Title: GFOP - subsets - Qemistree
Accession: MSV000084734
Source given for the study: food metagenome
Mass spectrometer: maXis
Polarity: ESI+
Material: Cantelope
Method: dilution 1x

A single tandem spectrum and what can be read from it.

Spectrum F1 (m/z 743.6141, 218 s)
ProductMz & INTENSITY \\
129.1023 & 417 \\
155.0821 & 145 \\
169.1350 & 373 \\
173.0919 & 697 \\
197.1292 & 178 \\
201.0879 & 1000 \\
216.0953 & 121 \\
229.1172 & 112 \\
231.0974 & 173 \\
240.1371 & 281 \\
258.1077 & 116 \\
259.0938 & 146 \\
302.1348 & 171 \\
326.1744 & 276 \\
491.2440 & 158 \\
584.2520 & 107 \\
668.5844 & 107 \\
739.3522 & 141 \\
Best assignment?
Small ions: 173.0919 C7H13N2O3+, 129.1023 C6H13N2O+.
